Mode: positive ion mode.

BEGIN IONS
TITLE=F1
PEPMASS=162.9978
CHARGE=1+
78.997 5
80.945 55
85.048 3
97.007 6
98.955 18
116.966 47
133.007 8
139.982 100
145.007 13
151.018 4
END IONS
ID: Likely inorganic or metal-containing ion. This scan alone may not settle the call. (p = 0.78). Retention time: 2.1 min.

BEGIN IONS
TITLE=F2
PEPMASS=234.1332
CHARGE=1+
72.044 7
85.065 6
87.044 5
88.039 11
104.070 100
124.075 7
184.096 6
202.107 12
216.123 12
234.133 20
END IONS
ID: Losses from the precursor: H2O to 216.123, CH4O to 202.107. [M+H]+ of C10H19NO5; best candidate, uncertain: Methyl pantothenate, COC(=O)CCNC(=O)C(O)C(C)(C)CO. Likely class: Carboxylic acids and derivatives. (p = 0.65). Retention time: 2.3 min.
Structure candidates for C10H19NO5 [M+H]+, most likely first: Methyl pantothenate, COC(=O)CCNC(=O)C(O)C(C)(C)CO 0.65; something else 0.35

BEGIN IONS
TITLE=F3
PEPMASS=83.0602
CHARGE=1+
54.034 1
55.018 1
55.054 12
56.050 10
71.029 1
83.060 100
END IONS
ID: Losses from the precursor: HCN to 56.050. C4H7N2+; most likely C4H6N2 as [M+H]+. No structure assigned. Retention time: 2.3 min.

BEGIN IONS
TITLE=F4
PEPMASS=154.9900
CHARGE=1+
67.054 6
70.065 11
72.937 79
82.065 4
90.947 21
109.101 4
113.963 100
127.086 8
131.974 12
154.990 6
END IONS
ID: Likely inorganic or metal-containing ion. (p = 0.80). Retention time: 2.4 min.

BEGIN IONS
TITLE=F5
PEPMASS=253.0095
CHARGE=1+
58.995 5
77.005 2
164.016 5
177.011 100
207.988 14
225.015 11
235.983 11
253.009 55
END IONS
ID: Losses from the precursor: NH3 to 235.983, CO to 225.015, CH3NO to 207.988. Peaks explained: 207.988 C9H6NOS2+, 177.011 C8H5N2OS+. [M+H]+ of C10H8N2O2S2; best candidate, uncertain: Oc1ccc2nc(C3=NC(O)CS3)sc2c1. (p = 0.63). Retention time: 2.4 min.
Structure candidates for C10H8N2O2S2 [M+H]+, most likely first: Oc1ccc2nc(C3=NC(O)CS3)sc2c1 0.63; Oc1cccc2sc(C3=NC(O)CS3)nc12 (in silico) 0.03; something else 0.34

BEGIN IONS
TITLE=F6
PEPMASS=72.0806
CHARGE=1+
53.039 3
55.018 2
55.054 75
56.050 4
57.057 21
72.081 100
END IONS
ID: Losses from the precursor: NH3 to 55.054. Fragment formulas: 56.050 C3H6N+, 55.054 C4H7+. Composition C4H10N+; not identified further. Possibly formed in the source. (p = 1.00). Retention time: 2.5 min.

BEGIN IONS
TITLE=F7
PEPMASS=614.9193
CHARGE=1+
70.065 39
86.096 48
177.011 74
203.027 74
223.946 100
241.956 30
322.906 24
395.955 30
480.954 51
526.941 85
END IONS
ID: Small ions: 86.096 C5H12N+, 70.065 C4H8N+. Often a marker: 86.096 (leucine or isoleucine immonium), 70.065 (proline immonium); isomers are possible. Retention time: 2.5 min.

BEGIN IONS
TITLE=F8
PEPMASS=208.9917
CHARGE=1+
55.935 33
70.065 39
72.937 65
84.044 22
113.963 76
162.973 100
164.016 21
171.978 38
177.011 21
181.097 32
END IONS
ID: Unknown. Retention time: 2.5 min.

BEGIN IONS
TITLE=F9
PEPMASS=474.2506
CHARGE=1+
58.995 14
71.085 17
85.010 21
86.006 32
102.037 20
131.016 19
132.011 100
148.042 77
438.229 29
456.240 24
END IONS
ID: Losses from the precursor: H2O to 456.240, 2 H2O to 438.229. C23H40NO7S+; most likely C23H39NO7S as [M+H]+. No structure assigned. (p = 0.86). Retention time: 2.5 min.

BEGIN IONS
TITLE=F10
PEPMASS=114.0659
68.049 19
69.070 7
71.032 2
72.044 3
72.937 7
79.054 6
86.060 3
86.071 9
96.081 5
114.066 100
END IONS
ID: Losses from the precursor: CO to 86.071. Composition C4H8N3O+; not identified further. Retention time: 2.5 min.

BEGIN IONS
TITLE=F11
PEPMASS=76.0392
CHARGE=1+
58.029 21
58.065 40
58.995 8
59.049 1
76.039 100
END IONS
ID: Losses from the precursor: H2O to 58.029. C2H6NO2+; most likely C2H5NO2 as [M+H]+. No structure assigned. Retention time: 2.5 min.

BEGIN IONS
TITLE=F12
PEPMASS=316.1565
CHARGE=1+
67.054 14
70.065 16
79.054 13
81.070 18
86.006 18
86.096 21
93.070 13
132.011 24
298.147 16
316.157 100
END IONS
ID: Losses from the precursor: H2O to 298.147. Assigned ions: 298.147 C15H24NO3S+, 132.011 C4H6NO2S+, 86.096 C5H12N+, 86.006 C3H4NS+, 81.070 C6H9+, 70.065 C4H8N+. C15H26NO4S+; most likely C15H25NO4S as [M+H]+. No structure assigned. (p = 0.76). Retention time: 2.5 min.
Structure candidates for C15H25NO4S [M+H]+, most likely first: O=C(O)CCCCCCC=CCCC1NC(C(=O)O)CS1 (in silico) 0.13; something else 0.87

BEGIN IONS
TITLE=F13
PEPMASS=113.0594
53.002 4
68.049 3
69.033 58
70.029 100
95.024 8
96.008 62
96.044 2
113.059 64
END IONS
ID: Composition C6H9O2+; not identified further. Retention time: 2.5 min.

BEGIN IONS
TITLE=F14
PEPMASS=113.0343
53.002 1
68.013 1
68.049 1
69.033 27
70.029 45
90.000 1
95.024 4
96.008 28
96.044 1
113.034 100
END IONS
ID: Losses from the precursor: NH3 to 96.008, HNCO to 70.029. Fragment formulas: 96.008 C4H2NO2+, 70.029 C3H4NO+. Tentatively Uracil, O=c1cc[nH]c(=O)[nH]1 or a related isomer (C4H4N2O2, [M+H]+). Likely class: Diazines. (p = 0.58). Retention time: 2.5 min.
Structure candidates for C4H4N2O2 [M+H]+, most likely first: Uracil, O=c1cc[nH]c(=O)[nH]1 0.40; something else 0.60

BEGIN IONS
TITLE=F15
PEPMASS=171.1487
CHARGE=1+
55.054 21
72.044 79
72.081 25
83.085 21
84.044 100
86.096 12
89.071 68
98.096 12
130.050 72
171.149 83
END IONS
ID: C9H19N2O+; most likely C9H18N2O as [M+H]+. No structure assigned. (p = 0.77). Retention time: 2.5 min.
Structure candidates for C9H18N2O [M+H]+, most likely first: 3-Cyclohexyl-1,1-dimethylurea, CN(C)C(=O)NC1CCCCC1 0.21; something else 0.79

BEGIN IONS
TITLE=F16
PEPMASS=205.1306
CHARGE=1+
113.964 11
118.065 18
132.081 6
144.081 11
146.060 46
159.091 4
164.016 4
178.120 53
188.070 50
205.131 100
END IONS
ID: Losses from the precursor: HCN to 178.120. Best ion formula, uncertain: C10H18N2NaO+. Retention time: 2.5 min.

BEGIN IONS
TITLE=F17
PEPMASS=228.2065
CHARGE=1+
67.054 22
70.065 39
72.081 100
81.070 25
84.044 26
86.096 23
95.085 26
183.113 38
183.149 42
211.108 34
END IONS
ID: Losses from the precursor: C2H7N to 183.149. Best ion formula, uncertain: C12H26N3O+. This spectrum alone may not be enough to confirm it. (p = 0.80). Retention time: 2.6 min.

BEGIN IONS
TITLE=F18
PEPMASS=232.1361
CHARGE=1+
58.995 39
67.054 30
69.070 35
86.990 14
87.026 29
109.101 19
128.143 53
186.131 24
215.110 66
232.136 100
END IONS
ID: Losses from the precursor: NH3 to 215.110, CH2O2 to 186.131. [M+H]+ of C11H21NO2S, probably 2-heptyl-1,3-thiazolidine-4-carboxylic acid, CCCCCCCC1NC(C(=O)O)CS1. (p = 0.71). Retention time: 2.6 min.
Structure candidates for C11H21NO2S [M+H]+, most likely first: 2-heptyl-1,3-thiazolidine-4-carboxylic acid, CCCCCCCC1NC(C(=O)O)CS1 0.71; 2-heptan-3-yl-1,3-thiazolidine-4-carboxylic acid, CCCCC(CC)C1NC(C(=O)O)CS1 0.03; something else 0.26

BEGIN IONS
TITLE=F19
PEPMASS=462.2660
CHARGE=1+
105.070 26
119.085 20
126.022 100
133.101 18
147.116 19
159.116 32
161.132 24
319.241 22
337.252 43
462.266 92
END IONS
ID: Best ion formula, uncertain: C26H40NO4S+. (p = 0.64). Retention time: 2.6 min.

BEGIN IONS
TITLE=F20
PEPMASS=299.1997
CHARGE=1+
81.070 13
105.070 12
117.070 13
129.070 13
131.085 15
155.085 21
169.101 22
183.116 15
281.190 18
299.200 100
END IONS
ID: Losses from the precursor: H2O to 281.190. Small ions: 169.101 C13H13+, 155.085 C12H11+, 131.085 C10H11+, 129.070 C10H9+, 117.070 C9H9+, 105.070 C8H9+, 81.070 C6H9+. Retention time: 2.6 min.

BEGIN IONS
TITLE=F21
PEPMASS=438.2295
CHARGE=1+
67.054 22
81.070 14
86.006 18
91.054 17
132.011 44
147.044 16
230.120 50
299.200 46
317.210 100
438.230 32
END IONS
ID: Best ion formula, uncertain: C23H36NO5S+. (p = 0.88). Retention time: 2.6 min.

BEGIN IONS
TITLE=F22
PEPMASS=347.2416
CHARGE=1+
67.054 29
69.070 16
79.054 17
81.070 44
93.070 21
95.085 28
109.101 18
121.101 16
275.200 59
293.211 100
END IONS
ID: Losses from the precursor: 3 H2O to 293.211. Fragments: 293.211 C18H29O3+, 275.200 C18H27O2+, 81.070 C6H9+. C18H35O6+; most likely C18H34O6 as [M+H]+. No structure assigned. Likely class: Fatty Acyls. (p = 0.97). Retention time: 2.6 min.
Structure candidates for C18H34O6 [M+H]+, most likely first: Phloionic acid, O=C(O)CCCCCCCC(O)C(O)CCCCCCCC(=O)O 0.30; something else 0.70

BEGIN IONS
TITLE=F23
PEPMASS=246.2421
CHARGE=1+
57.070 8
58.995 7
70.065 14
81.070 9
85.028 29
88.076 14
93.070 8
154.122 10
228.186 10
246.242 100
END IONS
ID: Composition C14H32NO2+; not identified further. (p = 1.00). Retention time: 2.6 min.

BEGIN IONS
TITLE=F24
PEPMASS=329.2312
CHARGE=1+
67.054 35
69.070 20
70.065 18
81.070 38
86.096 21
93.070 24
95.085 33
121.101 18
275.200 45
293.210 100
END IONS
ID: Losses from the precursor: 2 H2O to 293.210, 3 H2O to 275.200. Small ions: 121.101 C9H13+, 95.085 C7H11+, 93.070 C7H9+, 86.096 C5H12N+, 81.070 C6H9+, 70.065 C4H8N+, 69.070 C5H9+, 67.054 C5H7+. Often a marker: 86.096 (leucine or isoleucine immonium), 70.065 (proline immonium); isomers are possible. Retention time: 2.6 min.

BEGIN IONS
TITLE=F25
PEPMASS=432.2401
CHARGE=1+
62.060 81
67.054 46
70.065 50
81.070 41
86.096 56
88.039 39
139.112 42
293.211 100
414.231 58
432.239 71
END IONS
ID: Losses from the precursor: H2O to 414.231. Small ions: 139.112 C9H15O+, 88.039 C3H6NO2+, 86.096 C5H12N+, 81.070 C6H9+, 70.065 C4H8N+, 67.054 C5H7+, 62.060 C2H8NO+. Often a marker: 86.096 (leucine or isoleucine immonium), 70.065 (proline immonium); isomers are possible. Candidate ion formulas, none certain: C21H38NO6S+ 0.87; C24H35ClN3O2+ 0.13. The first would be C21H37NO6S as [M+H]+. Retention time: 2.6 min.

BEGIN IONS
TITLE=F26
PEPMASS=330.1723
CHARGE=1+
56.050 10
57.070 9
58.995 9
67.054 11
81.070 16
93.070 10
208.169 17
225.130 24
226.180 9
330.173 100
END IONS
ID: Composition C16H28NO4S+; not identified further. This scan alone may not settle the call. (p = 0.93). Retention time: 2.6 min.

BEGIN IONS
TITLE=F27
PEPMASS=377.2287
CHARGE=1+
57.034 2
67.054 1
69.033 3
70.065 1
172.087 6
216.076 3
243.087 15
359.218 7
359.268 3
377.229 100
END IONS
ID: Losses from the precursor: H2O to 359.218. Best ion formula, uncertain: C20H34NaO5+. Another ion of the same compound would help confirm this. Retention time: 2.6 min.

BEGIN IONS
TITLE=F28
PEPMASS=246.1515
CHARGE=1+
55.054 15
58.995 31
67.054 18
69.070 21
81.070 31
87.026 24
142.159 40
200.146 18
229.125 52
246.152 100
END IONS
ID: Losses from the precursor: NH3 to 229.125, CH2O2 to 200.146. [M+H]+ of C12H23NO2S, probably 2-octyl-1,3-thiazolidine-4-carboxylic acid, CCCCCCCCC1NC(C(=O)O)CS1. (p = 0.70). Retention time: 2.6 min.
Structure candidates for C12H23NO2S [M+H]+, most likely first: 2-octyl-1,3-thiazolidine-4-carboxylic acid, CCCCCCCCC1NC(C(=O)O)CS1 0.70; something else 0.30

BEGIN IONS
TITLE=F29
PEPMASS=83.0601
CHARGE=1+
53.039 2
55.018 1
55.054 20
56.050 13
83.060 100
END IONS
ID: Losses from the precursor: HCN to 56.050. C4H7N2+; most likely C4H6N2 as [M+H]+. No structure assigned. Retention time: 2.6 min.

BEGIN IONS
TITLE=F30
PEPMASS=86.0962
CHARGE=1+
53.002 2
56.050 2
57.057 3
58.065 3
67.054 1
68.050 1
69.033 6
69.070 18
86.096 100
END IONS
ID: Losses from the precursor: NH3 to 69.070, C2H4 to 58.065. C5H12N+; most likely C5H11N as [M+H]+. No structure assigned. (p = 0.80). Retention time: 2.7 min.
Structure candidates for C5H11N [M+H]+, most likely first: pentan-2-imine, CCCC(C)=N 0.10; Piperidine, C1CCNCC1 0.10; something else 0.80

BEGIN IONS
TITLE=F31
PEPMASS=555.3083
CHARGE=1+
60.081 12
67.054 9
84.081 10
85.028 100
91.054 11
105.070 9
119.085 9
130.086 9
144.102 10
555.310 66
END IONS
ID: Candidate ion formulas, none certain: C28H47N2O7S+ 0.60. Under C28H47N2O7S+: fragment formulas: 85.028 C4H5O2+, 60.081 C3H10N+. Retention time: 2.7 min.

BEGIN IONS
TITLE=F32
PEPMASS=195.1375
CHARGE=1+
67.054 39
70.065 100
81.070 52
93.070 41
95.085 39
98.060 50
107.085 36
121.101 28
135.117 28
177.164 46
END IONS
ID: Losses from the precursor: C2H4O2 to 135.117. Small ions: 135.117 C10H15+, 121.101 C9H13+, 107.085 C8H11+, 95.085 C7H11+, 93.070 C7H9+, 81.070 C6H9+, 67.054 C5H7+. Retention time: 2.7 min.

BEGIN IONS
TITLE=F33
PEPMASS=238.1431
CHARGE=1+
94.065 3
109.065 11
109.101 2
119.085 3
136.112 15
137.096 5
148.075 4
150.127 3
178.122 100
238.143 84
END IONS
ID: Losses from the precursor: C2H4O2 to 178.122. C13H20NO3+; most likely C13H19NO3 as [M+H]+. No structure assigned. (p = 0.88). Retention time: 2.7 min.

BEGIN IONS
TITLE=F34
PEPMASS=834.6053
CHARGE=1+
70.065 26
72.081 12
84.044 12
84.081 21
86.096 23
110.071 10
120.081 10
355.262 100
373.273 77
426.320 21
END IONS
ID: [2M+NH4]+ of C24H40O5; best candidate, uncertain: cholic acid, CC(CCC(=O)O)C1CCC2C3C(O)CC4CC(O)CCC4(C)C3CC(O)C12C. Another ion of the same compound would help confirm this. (p = 0.50). Retention time: 2.7 min.

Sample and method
Species: Mus musculus
Instrument: Q Exactive
Study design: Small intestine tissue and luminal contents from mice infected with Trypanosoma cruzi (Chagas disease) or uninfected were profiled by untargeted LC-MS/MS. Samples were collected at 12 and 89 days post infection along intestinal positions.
Run details: treatment: uninfected control; method: C8 reverse phase, positive mode, Q Exactive ddMS2; time: 89 days post infection; distance from anus: 15 cm; setting: ileum; health: healthy; material: small intestine tissue
Data set: Mice GIMap Small-Intestine Positive
